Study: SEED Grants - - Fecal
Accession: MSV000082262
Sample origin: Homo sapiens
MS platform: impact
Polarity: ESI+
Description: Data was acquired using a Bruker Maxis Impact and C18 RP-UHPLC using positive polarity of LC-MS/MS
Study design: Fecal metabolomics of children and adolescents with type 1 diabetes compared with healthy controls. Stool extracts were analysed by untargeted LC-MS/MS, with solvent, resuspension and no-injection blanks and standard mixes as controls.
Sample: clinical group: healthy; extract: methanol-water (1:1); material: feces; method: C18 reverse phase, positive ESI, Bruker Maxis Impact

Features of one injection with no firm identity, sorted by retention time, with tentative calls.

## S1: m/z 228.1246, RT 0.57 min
moderate (5 to 30%): 105.0704 [C8H9+] / 119.0867 [C9H11+] / 120.0811 [C8H10N+] / 149.0606 [C9H9O2+ (loss of C2H9NO2)]. intense (over 30%): 164.1080 [C10H14NO+ (loss of CH2O2 + H2O)] / 166.1234 [C10H16NO+ (loss of CH2O3)] / 174.9860 / 182.1182 [C10H16NO2+ (loss of CH2O2)] / 184.1346 [C10H18NO2+ (loss of CO2)] / 184.9700.
Annotation: Ion formula probably C11H18NO4+.

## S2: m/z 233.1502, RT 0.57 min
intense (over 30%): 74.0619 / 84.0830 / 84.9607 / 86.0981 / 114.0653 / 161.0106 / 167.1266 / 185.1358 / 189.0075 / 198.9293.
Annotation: Ion formula C10H21N2O4+; adduct and structure open. This scan alone may not settle the call. Some main peaks are unassigned, so the spectrum may be mixed.

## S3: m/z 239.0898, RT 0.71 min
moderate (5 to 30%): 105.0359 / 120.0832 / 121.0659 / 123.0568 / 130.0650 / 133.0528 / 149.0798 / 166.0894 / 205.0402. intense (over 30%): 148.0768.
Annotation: Unknown.

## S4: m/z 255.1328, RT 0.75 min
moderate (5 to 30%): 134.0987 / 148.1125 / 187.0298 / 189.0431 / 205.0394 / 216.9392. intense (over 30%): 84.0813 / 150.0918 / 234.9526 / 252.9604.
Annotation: Ion formula probably C12H19N2O4+. This scan alone may not settle the call. Some main peaks are unassigned, so the spectrum may be mixed.

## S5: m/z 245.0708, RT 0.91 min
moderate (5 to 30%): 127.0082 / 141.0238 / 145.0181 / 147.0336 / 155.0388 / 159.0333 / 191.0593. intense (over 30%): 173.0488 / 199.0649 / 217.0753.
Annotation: Reads as metal adduct ion. This scan alone may not settle the call.

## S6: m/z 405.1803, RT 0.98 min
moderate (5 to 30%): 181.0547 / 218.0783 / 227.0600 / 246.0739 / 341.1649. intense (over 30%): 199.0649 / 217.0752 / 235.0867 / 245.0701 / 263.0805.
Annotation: Candidate ion formulas, none certain: C16H29N4O6S+ (score 0.12, explains 100%).

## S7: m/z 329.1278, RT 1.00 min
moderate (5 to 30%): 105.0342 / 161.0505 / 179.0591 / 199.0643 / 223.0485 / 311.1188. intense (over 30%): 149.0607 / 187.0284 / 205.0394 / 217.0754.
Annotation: Reads as metal adduct ion.

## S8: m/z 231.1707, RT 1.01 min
faint (up to 5%): 107.0862 [C8H11+] / 191.0525 / 217.0794. moderate (5 to 30%): 86.0980 [C5H12N+] / 116.0694 [C5H10NO2+] / 159.0252 / 167.1280 / 185.1393. intense (over 30%): 166.1237 [C10H16NO+ (loss of CH7NO2)] / 184.1339 [C10H18NO2+ (loss of CH5NO)].
Annotation: Ion C11H23N2O3+, likely [M+H]+ of C11H22N2O3; structure open. Class: Carboxylic acids and derivatives. This scan alone may not settle the call.
Structure candidates for C11H22N2O3 [M+H]+, most likely first: 9% H-Ile-Val-OH, CCC(C)C(N)C(=O)NC(C(=O)O)C(C)C; 7% Leucylvaline, CC(C)CC(N)C(=O)NC(C(=O)O)C(C)C; 84% not listed

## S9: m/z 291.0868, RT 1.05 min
moderate (5 to 30%): 147.0455 [C9H7O2+] / 161.0591 [C10H9O2+] / 179.0707 [C10H11O3+] / 181.0828 / 199.0661 / 207.0659 [C11H11O4+ (loss of C4H4O2)] / 227.0235. intense (over 30%): 123.0450 [C7H7O2+] / 139.0399 [C7H7O3+] / 217.0754.
Annotation: [M+H]+ of C15H14O6; a weak lead is epicatechin, Oc1cc(O)c2c(c1)OC(c1ccc(O)c(O)c1)C(O)C2 or something close to it. Class: Flavonoids.
Structure candidates for C15H14O6 [M+H]+, most likely first: 38% epicatechin, Oc1cc(O)c2c(c1)OC(c1ccc(O)c(O)c1)C(O)C2; 4% 3`,4,4`,5,7-Pentahydroxyflavan, Oc1cc(O)c2c(c1)OC(c1ccc(O)c(O)c1)CC2O; 58% not listed

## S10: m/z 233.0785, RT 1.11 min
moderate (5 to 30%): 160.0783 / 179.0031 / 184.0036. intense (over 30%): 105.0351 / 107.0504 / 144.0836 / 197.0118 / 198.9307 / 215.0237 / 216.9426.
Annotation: Ion formula probably C11H14NaO4+. This ion alone may not settle the call. Some main peaks are unassigned, so the spectrum may be mixed.

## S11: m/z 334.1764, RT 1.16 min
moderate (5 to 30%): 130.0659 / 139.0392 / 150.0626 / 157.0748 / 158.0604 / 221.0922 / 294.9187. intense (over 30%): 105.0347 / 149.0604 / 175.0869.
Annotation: Candidate ion formulas, none certain: C17H24N3O4+ (score 0.26, explains 83%).

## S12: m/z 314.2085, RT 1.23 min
faint (up to 5%): 106.0372 / 156.0760 [C6H10N3O2+]. moderate (5 to 30%): 110.0723 [C5H8N3+] / 150.0638 / 159.0659 [C7H11O4+] / 216.1232 [C10H18NO4+ (loss of C5H10N2)] / 268.2045 [C14H26N3O2+ (loss of CH2O2)] / 314.2089 [precursor]. intense (over 30%): 105.0343 [C7H5O+] / 149.0605 [C9H9O2+].
Annotation: Ion formula probably C15H28N3O4+.

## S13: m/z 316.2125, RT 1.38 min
faint (up to 5%): 106.0378 / 176.0932 [C7H14NO4+]. moderate (5 to 30%): 115.0409 [C5H7O3+] / 139.0401 [C7H7O3+] / 150.0640 / 159.0663 [C7H11O4+] / 216.1232 [C10H18NO4+] / 316.2130 [precursor]. intense (over 30%): 105.0347 [C7H5O+] / 149.0605 [C9H9O2+].
Annotation: [M+H]+ of C16H29NO5; a weak lead is COC(=O)CCC(=O)OCCN1C(C)(C)CC(O)CC1(C)C or something close to it.
Structure candidates for C16H29NO5 [M+H]+, most likely first: 41% COC(=O)CCC(=O)OCCN1C(C)(C)CC(O)CC1(C)C; 7% C=C(CC(=O)OC)OOCCN1C(C)(C)CC(O)CC1(C)C; 5% COC(=O)CCC(=O)OCCN1C(C)(C)CCC(O)C1(C)C; 47% not listed

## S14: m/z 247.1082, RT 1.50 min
moderate (5 to 30%): 129.0714 [C10H9+] / 130.0661 [C9H8N+] / 144.0827 [C10H10N+] / 146.0597 [C9H8NO+] / 155.0708 [C8H11O3+ (loss of C5H4N2)] / 157.0846 / 173.0535 / 215.0219 / 217.0746. intense (over 30%): 156.0824 [C11H10N+ (loss of C2H5NO3)].
Annotation: [M+H]+ of C13H14N2O3; best candidate, uncertain: O=C(O)C1Cc2c([nH]c3ccccc23)C(CO)N1.
Structure candidates for C13H14N2O3 [M+H]+, most likely first: 67% O=C(O)C1Cc2c([nH]c3ccccc23)C(CO)N1; 6% 3-amino-5-(hydroxymethyl)-4-(1H-indol-3-yl)oxolan-2-one, NC1C(=O)OC(CO)C1c1c[nH]c2ccccc12; 27% not listed

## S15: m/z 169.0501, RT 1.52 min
moderate (5 to 30%): 68.9999 / 79.0566 / 102.9718 / 105.0733 / 107.0506 [C7H7O+ (loss of CH2O3)] / 159.0327. intense (over 30%): 84.9613 / 111.0080 [C5H3O3+ (loss of C3H6O)] / 126.0319 / 141.0552 [C7H9O3+ (loss of CO)].
Annotation: Ion formula C8H9O4+; adduct and structure open. Class: Organooxygen compounds.

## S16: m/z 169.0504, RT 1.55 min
moderate (5 to 30%): 68.9989 [C3HO2+] / 102.9711 / 109.0290 [C6H5O2+ (loss of C2H4O2)] / 109.0662 / 120.9841 / 124.0167 / 126.0323. intense (over 30%): 84.9610 / 111.0086 [C5H3O3+ (loss of C3H6O)] / 141.0560 [C7H9O3+ (loss of CO)].
Annotation: [M+H]+ of C8H8O4; best candidate, uncertain: 2,6-Dimethoxyquinone, COC1=CC(=O)C=C(OC)C1=O. Class: Organooxygen compounds.
Structure candidates for C8H8O4 [M+H]+, most likely first: 58% 2,6-Dimethoxyquinone, COC1=CC(=O)C=C(OC)C1=O; 14% 2,5-Dimethoxy-1,4-benzoquinone, COC1=CC(=O)C(OC)=CC1=O; 5% 4,5-dimethoxycyclohexa-3,5-diene-1,2-dione, COC1=CC(=O)C(=O)C=C1OC; 4% 3,5-dimethoxycyclohexa-3,5-diene-1,2-dione, COC1=CC(=O)C(=O)C(OC)=C1; 19% not listed

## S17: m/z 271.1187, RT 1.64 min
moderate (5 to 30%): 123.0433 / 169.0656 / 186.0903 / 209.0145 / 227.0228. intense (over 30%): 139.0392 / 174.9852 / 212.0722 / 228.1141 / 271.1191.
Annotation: Probably not a sample metabolite as such: calcium adduct ion, CaC8H22N3O3Na+.

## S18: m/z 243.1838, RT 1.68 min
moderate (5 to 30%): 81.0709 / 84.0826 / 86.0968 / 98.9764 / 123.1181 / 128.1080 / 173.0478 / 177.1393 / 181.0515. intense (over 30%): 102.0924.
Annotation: Fragments with one fitting formula: 123.1181 C9H15+, 86.0968 C5H12N+, 84.0826 C5H10N+, 81.0709 C6H9+. Possible markers: 84.0826 (lysine or pipecolate immonium).

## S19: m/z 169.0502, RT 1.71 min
faint (up to 5%): 98.0365. moderate (5 to 30%): 68.9992 [C3HO2+] / 102.9710 / 109.0293 [C6H5O2+ (loss of C2H4O2)] / 112.0121 / 124.0156 / 126.0315 / 141.0557 [C7H9O3+ (loss of CO)]. intense (over 30%): 84.9613 / 111.0086 [C5H3O3+ (loss of C3H6O)].
Annotation: [M+H]+ of C8H8O4; best candidate, uncertain: 2,6-Dimethoxyquinone, COC1=CC(=O)C=C(OC)C1=O. Class: Organooxygen compounds.
Structure candidates for C8H8O4 [M+H]+, most likely first: 59% 2,6-Dimethoxyquinone, COC1=CC(=O)C=C(OC)C1=O; 14% 2,5-Dimethoxy-1,4-benzoquinone, COC1=CC(=O)C(OC)=CC1=O; 5% 4,5-dimethoxycyclohexa-3,5-diene-1,2-dione, COC1=CC(=O)C(=O)C=C1OC; 4% 3,5-dimethoxycyclohexa-3,5-diene-1,2-dione, COC1=CC(=O)C(=O)C(OC)=C1; 18% not listed

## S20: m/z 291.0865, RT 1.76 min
moderate (5 to 30%): 140.0419 / 147.0455 [C9H7O2+] / 161.0605 [C10H9O2+] / 163.0404 [C9H7O3+] / 165.0540 [C9H9O3+] / 225.0113 / 243.0190. intense (over 30%): 123.0452 [C7H7O2+] / 139.0400 [C7H7O3+] / 261.0281.
Annotation: Ion C15H15O6+, likely [M+H]+ of C15H14O6; structure open. Class: Flavonoids.
Structure candidates for C15H14O6 [M+H]+, most likely first: 28% epicatechin, Oc1cc(O)c2c(c1)OC(c1ccc(O)c(O)c1)C(O)C2; 5% 3`,4,4`,5,7-Pentahydroxyflavan, Oc1cc(O)c2c(c1)OC(c1ccc(O)c(O)c1)CC2O; 4% 2-(2,3-dihydroxyphenyl)-3,4-dihydro-2H-chromene-3,5,7-triol, Oc1cc(O)c2c(c1)OC(c1cccc(O)c1O)C(O)C2; 63% not listed

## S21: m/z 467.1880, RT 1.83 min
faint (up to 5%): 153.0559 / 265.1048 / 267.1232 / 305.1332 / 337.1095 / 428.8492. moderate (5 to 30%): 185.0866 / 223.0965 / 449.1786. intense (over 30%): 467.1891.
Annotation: Neutral losses: H2O to 449.1786, C6H10O5 to 305.1332.

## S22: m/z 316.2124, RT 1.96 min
faint (up to 5%): 106.0375 / 123.1165 / 261.1328 / 277.1327 / 297.1849 / 316.2126 [precursor]. moderate (5 to 30%): 102.0921 [C5H12NO+] / 150.0645. intense (over 30%): 105.0347 [C7H5O+] / 149.0606 [C9H9O2+].
Annotation: Ion C16H30NO5+, likely [M+H]+ of C16H29NO5; structure open. This scan alone may not settle the call.
Structure candidates for C16H29NO5 [M+H]+, most likely first: 17% COC(=O)CCC(=O)OCCN1C(C)(C)CC(O)CC1(C)C; 4% COC(=O)CCC(=O)OC1CC(C)(C)N(CCO)C(C)(C)C1 (in silico); 79% not listed

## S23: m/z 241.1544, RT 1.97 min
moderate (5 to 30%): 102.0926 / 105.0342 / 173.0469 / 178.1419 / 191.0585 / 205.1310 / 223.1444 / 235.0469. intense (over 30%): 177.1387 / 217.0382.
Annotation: Neutral losses: H2O to 223.1444, CH2O2 + H2O to 177.1387.

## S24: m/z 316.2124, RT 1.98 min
faint (up to 5%): 81.0712 / 106.0376 / 217.0406 / 279.1747. moderate (5 to 30%): 102.0924 [C5H12NO+] / 123.1167 [C9H15+] / 150.0632 / 316.2131 [precursor]. intense (over 30%): 105.0342 [C7H5O+] / 149.0605 [C9H9O2+].
Annotation: Ion C16H30NO5+, likely [M+H]+ of C16H29NO5; structure open. This scan alone may not settle the call.
Structure candidates for C16H29NO5 [M+H]+, most likely first: 17% COC(=O)CCC(=O)OCCN1C(C)(C)CC(O)CC1(C)C; 4% COC(=O)CCC(=O)OC1CC(C)(C)N(CCO)C(C)(C)C1 (in silico); 79% not listed

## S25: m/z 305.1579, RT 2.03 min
faint (up to 5%): 138.0634 / 181.0633 / 203.0621 / 217.0394 / 221.0704 / 241.0835. moderate (5 to 30%): 137.0604 [C8H9O2+]. intense (over 30%): 305.1580 [precursor].
Annotation: Likely Hexaethylene glycol, OCCOCCOCCOCCOCCOCCO (C12H26O7, [M+Na]+). This ion alone may not settle the call.

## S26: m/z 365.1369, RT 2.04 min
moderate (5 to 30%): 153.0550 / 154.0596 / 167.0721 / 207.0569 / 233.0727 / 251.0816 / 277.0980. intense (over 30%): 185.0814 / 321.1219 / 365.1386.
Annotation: Ion formula C20H22NaO5+; adduct and structure open. This ion alone may not settle the call.

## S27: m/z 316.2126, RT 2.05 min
faint (up to 5%): 103.0941 / 128.1081 [C7H14NO+] / 203.0596. moderate (5 to 30%): 115.0399 [C5H7O3+] / 123.1184 [C9H15+] / 150.0631 / 316.2129 [precursor]. intense (over 30%): 102.0922 [C5H12NO+] / 105.0345 [C7H5O+] / 149.0602 [C9H9O2+].
Annotation: Ion C16H30NO5+, likely [M+H]+ of C16H29NO5; structure open. This scan alone may not settle the call.

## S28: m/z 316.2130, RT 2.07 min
faint (up to 5%): 81.0721 [C6H9+] / 106.0390 / 115.0405 [C5H7O3+] / 128.1078 [C7H14NO+]. moderate (5 to 30%): 123.1174 [C9H15+] / 150.0640 / 316.2122 [precursor]. intense (over 30%): 102.0924 [C5H12NO+] / 105.0343 [C7H5O+] / 149.0609 [C9H9O2+].
Annotation: Ion C16H30NO5+, likely [M+H]+ of C16H29NO5; structure open. This scan alone may not settle the call.
Structure candidates for C16H29NO5 [M+H]+, most likely first: 9% COC(=O)CCC(=O)OCCN1C(C)(C)CC(O)CC1(C)C; 3% CC1(C)CC(OC(=O)CCCC(=O)O)CC(C)(C)N1CCO (in silico); 88% not listed

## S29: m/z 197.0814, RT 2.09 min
moderate (5 to 30%): 95.0500 [C6H7O+] / 108.0219 / 134.9423 / 138.9625 / 156.9722 / 158.9696 / 176.9816 / 194.9913. intense (over 30%): 151.0413 [C8H7O3+ (loss of C2H6O)] / 174.9842.
Annotation: Ion formula probably C10H13O4+.
Structure candidates for C10H12O4 [M+H]+, most likely first: 29% Ethyl vanillate, CCOC(=O)c1ccc(O)c(OC)c1; 71% not listed

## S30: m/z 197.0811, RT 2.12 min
moderate (5 to 30%): 95.0499 [C6H7O+] / 105.0394 / 108.0205 / 125.0031 / 138.9628 / 152.0431 / 156.9705 / 176.9797. intense (over 30%): 151.0412 [C8H7O3+ (loss of C2H6O)] / 174.9825.
Annotation: Ion formula probably C10H13O4+.
Structure candidates for C10H12O4 [M+H]+, most likely first: 29% Ethyl vanillate, CCOC(=O)c1ccc(O)c(OC)c1; 71% not listed
